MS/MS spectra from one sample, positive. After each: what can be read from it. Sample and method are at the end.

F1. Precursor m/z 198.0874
182.093:100
154.098:66 = C7H12N3O+ loss of CO2
152.082:32 = C7H10N3O+ loss of CH2O2
136.087:30 = C7H10N3+ loss of CH2O3
114.067:29 = C4H8N3O+ loss of C4H4O2
198.088:23 = precursor
70.066:21 = C4H8N+ loss of C4H4N2O3
84.081:20 = C5H10N+ loss of C3H2N2O3
154.050:18 = C7H8NO3+ loss of CH4N2
152.071:18
87.044:18 = C4H7O2+ loss of C4H5N3O
181.109:17
95.060:15 = C5H7N2+ loss of C3H5NO3
140.035:14 = C6H6NO3+ loss of C2H6N2
Result: Ion C8H12N3O3+, likely [M+H]+ of C8H11N3O3; structure open. Elutes at 0.3 min.
Ranked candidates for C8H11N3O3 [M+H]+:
0.17 N-Acetylhistidine, CC(=O)NC(Cc1cnc[nH]1)C(=O)O
0.83 something else

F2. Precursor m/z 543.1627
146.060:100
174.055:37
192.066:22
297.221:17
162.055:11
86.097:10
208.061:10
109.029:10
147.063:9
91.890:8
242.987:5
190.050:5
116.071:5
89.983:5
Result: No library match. No formula scored well. Fragments with one fitting formula: 116.071 C5H10NO2+, 109.029 C6H5O2+, 86.097 C5H12N+. Elutes at 3.0 min.

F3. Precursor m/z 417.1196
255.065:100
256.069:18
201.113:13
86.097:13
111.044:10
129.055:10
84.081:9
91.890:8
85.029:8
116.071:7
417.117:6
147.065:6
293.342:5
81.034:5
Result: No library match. No formula scored well. Fragments with one fitting formula: 129.055 C6H9O3+, 116.071 C5H10NO2+, 111.044 C6H7O2+, 86.097 C5H12N+, 85.029 C4H5O2+, 84.081 C5H10N+, 81.034 C5H5O+. Elutes at 2.8 min.

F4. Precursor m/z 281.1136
120.081:100 = C8H10N+ loss of C5H7NO5
235.108:35 = C12H15N2O3+ loss of CH2O2
166.087:33 = C9H12NO2+ loss of C4H5NO3
70.029:26 = C3H4NO+
281.114:12 = precursor
121.084:11
74.024:7 = C2H4NO2+
236.111:6
218.081:5 = C12H12NO3+ loss of CH5NO2
189.103:5 = C11H13N2O+ loss of C2H4O4
130.066:4 = C9H8N+ loss of C4H9NO5
131.050:3
167.090:3
164.930:3
Result: Tentatively beta-aspartyl-phenylalanine, NC(CC(=O)NC(Cc1ccccc1)C(=O)O)C(=O)O (C13H16N2O5, [M+H]+). Elutes at 1.5 min.
Ranked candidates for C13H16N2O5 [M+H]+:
0.62 beta-aspartyl-phenylalanine, NC(CC(=O)NC(Cc1ccccc1)C(=O)O)C(=O)O
0.05 Asp-Phe, NC(CC(=O)O)C(=O)NC(Cc1ccccc1)C(=O)O
0.33 something else

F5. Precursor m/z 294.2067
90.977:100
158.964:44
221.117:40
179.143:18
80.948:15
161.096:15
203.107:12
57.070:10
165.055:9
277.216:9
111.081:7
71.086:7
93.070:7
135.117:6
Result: Ion C17H28NO3+, likely [M+NH4]+ of C17H24O3; structure open. Some main peaks are unassigned, so the spectrum may be mixed. Elutes at 5.5 min.

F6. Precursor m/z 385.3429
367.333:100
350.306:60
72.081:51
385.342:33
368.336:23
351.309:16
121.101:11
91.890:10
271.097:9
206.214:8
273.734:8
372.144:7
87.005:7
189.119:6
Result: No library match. Candidate ion formulas, none certain: C22H45N2O3+ (score 0.86, explains 43%). If right, neutral C22H44N2O3, [M+H]+. If C22H45N2O3+: main product ions: 367.333 C22H43N2O2+, 350.306 C22H40NO2+, 121.101 C9H13+, 72.081 C4H10N+. Mass differences fit H2O to 367.333, H2O + NH3 to 350.306. Elutes at 4.1 min.

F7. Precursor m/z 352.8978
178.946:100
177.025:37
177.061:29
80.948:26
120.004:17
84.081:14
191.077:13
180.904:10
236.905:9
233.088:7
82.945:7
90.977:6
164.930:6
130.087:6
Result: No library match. No formula scored well. Fragments with one fitting formula: 130.087 C6H12NO2+, 84.081 C5H10N+. Elutes at 0.2 min.

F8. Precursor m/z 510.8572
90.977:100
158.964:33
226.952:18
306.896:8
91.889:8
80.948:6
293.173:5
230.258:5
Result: Likely inorganic or metal-containing ion. Elutes at 8.3 min.

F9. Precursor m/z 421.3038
229.123:100 = C15H17O2+ loss of C7H25N2NaO2
421.304:58 = precursor
228.111:40
105.070:27 = C8H9+
227.107:18
230.126:14
90.977:9
151.076:9 = C9H11O2+
277.218:8 = C18H29O2+ loss of C4H13N2NaO2
91.889:8
85.029:6 = C4H5O2+
373.839:6
82.945:5
80.948:5
Result: Tentative composition C22H42N2NaO4+. This ion alone may not settle the call. Elutes at 3.9 min.

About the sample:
Organism: Mus musculus
MS platform: Q Exactive
Study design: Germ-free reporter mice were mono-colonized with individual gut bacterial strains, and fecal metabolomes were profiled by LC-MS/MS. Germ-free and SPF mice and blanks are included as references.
Sample: treatment: mono-colonized with Clostridium perfringes; material: feces
Project: Mono-Colonized GF Reporter Mice
